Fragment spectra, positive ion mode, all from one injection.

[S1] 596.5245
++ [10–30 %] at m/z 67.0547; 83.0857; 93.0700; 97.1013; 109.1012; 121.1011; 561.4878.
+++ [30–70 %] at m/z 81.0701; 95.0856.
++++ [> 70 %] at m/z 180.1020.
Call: Best ion formula, uncertain: C36H70NO5+. A better scan would help confirm this. (p = 0.76). Retention time: 6.9 min.
Annotated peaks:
  67.0547 C5H7+
  81.0701 C6H9+
  83.0857 C6H11+
  93.0700 C7H9+
  95.0856 C7H11+
  97.1013 C7H13+
  109.1012 C8H13+
  180.1020 C10H14NO2+
  561.4878 C36H65O4+ loss of H2O + NH3

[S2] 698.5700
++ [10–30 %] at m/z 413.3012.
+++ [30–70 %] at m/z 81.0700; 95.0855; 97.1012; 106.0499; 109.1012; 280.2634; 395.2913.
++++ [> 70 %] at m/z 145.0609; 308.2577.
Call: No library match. No formula scored well. Low-mass fragments fit 109.1012 C8H13+, 106.0499 C3H8NO3+, 97.1012 C7H13+, 95.0855 C7H11+, 81.0700 C6H9+. Retention time: 6.9 min.

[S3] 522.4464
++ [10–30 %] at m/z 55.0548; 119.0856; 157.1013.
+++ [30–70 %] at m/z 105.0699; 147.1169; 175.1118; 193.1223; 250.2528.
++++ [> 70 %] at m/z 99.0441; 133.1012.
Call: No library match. No formula scored well. Low-mass fragments fit 157.1013 C12H13+, 147.1169 C11H15+, 119.0856 C9H11+, 105.0699 C8H9+, 55.0548 C4H7+. Retention time: 6.9 min.

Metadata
Species: Homo sapiens
Instrument: Q Exactive
Clinical group: healthy
Extract: ethanol-water (9:1)
Material: feces
Method: C18 positive ESI, Q Exactive
Data set: Amerindians UrbanizationGradient
